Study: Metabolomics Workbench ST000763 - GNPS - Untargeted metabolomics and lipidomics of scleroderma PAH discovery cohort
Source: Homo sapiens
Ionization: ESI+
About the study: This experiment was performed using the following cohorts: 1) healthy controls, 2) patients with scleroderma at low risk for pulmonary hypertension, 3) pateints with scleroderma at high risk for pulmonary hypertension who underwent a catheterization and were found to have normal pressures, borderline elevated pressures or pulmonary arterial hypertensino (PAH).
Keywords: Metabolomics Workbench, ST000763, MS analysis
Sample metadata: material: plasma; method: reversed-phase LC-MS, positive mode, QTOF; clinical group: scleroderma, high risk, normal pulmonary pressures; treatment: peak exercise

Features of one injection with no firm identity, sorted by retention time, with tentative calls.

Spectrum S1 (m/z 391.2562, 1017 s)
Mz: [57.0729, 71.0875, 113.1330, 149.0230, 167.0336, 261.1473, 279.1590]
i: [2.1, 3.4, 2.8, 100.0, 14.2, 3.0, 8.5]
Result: Formula candidates: C22H35N2O4+, score 0.14.

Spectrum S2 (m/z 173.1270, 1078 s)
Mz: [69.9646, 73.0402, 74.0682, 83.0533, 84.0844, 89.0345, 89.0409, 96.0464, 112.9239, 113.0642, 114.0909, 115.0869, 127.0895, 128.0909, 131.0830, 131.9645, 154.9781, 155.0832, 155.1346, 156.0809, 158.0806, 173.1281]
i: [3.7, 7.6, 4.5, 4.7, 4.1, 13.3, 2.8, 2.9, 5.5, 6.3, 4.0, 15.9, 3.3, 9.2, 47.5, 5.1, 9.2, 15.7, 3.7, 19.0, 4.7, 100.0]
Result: Tentative composition C8H17N2O2+. The call may need more than this one scan.

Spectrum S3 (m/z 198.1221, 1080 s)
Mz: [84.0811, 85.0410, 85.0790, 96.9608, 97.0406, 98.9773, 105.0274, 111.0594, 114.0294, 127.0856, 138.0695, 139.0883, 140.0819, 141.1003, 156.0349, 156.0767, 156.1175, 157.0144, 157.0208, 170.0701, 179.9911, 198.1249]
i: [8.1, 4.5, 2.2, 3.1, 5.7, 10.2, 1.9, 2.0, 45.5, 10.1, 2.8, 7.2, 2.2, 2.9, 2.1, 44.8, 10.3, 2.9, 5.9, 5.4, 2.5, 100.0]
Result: Likely formula C9H15N3O2 ([M+H]+, ion C9H16N3O2+). (p = 0.81).
Peak formulas, by exact mass: 84.0811: C5H10N+; 97.0406: C4H5N2O+; 114.0294: C3H4N3O2+ loss of C6H12; 127.0856: C6H11N2O+ loss of C3H5NO; 140.0819: C6H10N3O+ loss of C3H6O; 156.0767: C6H10N3O2+ loss of C3H6; 198.1249: C9H16N3O2+ (precursor)

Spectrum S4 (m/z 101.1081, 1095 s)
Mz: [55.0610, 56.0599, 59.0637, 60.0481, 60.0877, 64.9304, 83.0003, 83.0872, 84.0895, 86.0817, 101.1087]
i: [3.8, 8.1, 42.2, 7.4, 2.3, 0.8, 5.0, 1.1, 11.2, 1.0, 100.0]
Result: Tentative composition C5H13N2+. May be an in-source fragment.

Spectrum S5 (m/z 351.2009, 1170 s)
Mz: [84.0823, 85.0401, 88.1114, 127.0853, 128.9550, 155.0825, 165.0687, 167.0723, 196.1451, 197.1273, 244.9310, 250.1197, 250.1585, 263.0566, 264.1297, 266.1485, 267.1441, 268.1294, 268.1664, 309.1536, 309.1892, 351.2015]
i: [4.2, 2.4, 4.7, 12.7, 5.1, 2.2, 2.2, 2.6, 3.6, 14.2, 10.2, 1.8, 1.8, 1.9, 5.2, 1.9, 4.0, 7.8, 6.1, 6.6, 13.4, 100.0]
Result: Precursor loses C2H2O to 309.1892, C3H6 to 309.1536. Low-mass fragments fit 88.1114 C5H14N+, 85.0401 C3H5N2O+.
